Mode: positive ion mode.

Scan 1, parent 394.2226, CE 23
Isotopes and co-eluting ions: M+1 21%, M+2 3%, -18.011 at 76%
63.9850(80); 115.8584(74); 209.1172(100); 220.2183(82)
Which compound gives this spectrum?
Tentative composition C21H32NO6+. A better scan would help confirm this. Confidence 0.70. RT 19.9 min.
Ranked candidates for C21H28O6 [M+NH4]+: 0.10 Bisphenol A bis(2,3-dihydroxypropyl) ether, CC(C)(c1ccc(OCC(O)CO)cc1)c1ccc(OCC(O)CO)cc1; 0.90 other

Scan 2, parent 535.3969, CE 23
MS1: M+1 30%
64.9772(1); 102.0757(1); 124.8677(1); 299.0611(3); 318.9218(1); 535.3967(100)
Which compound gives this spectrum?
Reads as siloxane background ion. A better scan would help confirm this. Confidence 0.93. RT 19.9 min.

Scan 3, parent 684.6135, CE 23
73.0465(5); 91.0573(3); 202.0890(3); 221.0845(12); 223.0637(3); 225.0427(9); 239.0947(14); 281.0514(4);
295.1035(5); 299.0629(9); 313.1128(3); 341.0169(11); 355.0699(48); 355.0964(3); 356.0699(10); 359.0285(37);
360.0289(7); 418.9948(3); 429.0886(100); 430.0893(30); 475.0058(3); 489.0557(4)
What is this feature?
Reads as siloxane background ion. Confidence 0.95. The spectrum may be mixed. RT 20.0 min.

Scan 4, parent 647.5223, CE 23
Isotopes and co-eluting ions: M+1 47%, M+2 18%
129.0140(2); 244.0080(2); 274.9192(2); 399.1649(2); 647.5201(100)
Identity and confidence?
Ion formula C38H72NaO6+; adduct and structure open. Another ion of the same compound would help confirm this. RT 20.0 min.

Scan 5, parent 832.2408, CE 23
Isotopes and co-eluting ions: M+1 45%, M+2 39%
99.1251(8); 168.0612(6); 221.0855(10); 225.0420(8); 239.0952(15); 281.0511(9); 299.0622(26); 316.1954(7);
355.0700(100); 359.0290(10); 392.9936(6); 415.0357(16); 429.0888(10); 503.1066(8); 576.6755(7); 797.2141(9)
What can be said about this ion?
Reads as siloxane background ion. Confidence 0.95. RT 19.9 min.

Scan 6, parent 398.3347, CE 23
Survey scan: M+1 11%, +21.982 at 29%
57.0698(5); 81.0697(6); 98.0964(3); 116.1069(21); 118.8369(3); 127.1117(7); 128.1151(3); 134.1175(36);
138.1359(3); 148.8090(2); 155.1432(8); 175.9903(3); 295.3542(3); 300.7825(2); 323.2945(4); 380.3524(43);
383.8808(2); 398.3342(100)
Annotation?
Ion formula C24H45O4+; adduct and structure open. The selected precursor is its M+1 isotope peak. RT 19.9 min.

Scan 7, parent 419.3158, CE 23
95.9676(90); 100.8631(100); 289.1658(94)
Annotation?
Tentative composition C26H43O4+. A better scan would help confirm this. The spectrum may be mixed. RT 19.9 min.

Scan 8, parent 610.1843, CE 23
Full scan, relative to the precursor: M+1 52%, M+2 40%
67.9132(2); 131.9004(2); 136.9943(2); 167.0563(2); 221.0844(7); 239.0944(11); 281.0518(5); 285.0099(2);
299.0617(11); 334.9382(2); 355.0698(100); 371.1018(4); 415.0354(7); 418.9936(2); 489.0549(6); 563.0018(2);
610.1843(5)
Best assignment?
Reads as siloxane background ion. Confidence 0.95. RT 19.9 min.

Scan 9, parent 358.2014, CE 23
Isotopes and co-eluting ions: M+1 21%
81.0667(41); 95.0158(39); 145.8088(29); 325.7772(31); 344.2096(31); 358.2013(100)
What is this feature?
Tentative composition C21H28NO4+. A better scan would help confirm this. RT 19.9 min.

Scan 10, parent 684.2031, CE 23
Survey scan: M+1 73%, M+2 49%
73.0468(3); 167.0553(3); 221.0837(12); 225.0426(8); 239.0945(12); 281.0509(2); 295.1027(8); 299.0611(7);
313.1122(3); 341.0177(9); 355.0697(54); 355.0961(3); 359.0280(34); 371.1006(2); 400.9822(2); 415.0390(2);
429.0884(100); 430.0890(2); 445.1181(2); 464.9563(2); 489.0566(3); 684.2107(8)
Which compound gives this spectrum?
Reads as siloxane background ion. Confidence 0.95. RT 19.9 min.

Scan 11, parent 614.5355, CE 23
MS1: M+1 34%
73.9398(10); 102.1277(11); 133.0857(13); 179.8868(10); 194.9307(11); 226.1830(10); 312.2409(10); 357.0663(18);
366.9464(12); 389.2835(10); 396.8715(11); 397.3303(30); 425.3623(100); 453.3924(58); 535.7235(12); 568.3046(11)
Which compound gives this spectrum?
Likely formula C36H68O6 ([M+NH4]+, ion C36H72NO6+). Likely class: Glycerolipids. A better scan would help confirm this. Confidence 0.93. RT 19.9 min.

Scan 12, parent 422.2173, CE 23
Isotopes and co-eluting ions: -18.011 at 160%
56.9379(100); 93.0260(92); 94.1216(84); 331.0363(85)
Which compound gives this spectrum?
Tentative composition C22H32NO7+. Another ion of the same compound would help confirm this. Some main peaks are unassigned, so the spectrum may be mixed. RT 20.0 min.

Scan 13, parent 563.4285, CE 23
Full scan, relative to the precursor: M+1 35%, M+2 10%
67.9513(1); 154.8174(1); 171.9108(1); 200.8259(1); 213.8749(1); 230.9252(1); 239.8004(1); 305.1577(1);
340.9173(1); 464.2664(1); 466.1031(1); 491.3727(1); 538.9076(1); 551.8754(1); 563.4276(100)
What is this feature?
Ion formula C32H60NaO6+; adduct and structure open. A better scan would help confirm this. RT 19.9 min.

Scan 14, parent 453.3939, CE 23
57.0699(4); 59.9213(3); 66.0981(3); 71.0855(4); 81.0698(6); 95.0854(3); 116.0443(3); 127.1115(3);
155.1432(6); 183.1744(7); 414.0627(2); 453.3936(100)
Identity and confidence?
Tentative composition C28H53O4+. Confidence 0.78. The spectrum may be mixed. RT 19.9 min.

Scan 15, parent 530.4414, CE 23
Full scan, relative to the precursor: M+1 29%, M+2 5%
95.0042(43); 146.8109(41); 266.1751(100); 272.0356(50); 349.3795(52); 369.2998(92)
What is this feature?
Tentative composition C30H60NO6+. Confidence 0.57. RT 20.0 min.

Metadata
Organism: Homo sapiens
Acquired on: Thermo Orbitrap Exploris 240
Time: 48 hours post infection
Treatment: mock infection
Strain: HFF-hTERT fibroblasts
Material: cultured fibroblast cells
Run details: sample source: Primary human fibroblast cells (HFF); chromatography: Reversed phase; Phenomenex Kinetex C18 (100 x 2.1mm,2.6um)
Project: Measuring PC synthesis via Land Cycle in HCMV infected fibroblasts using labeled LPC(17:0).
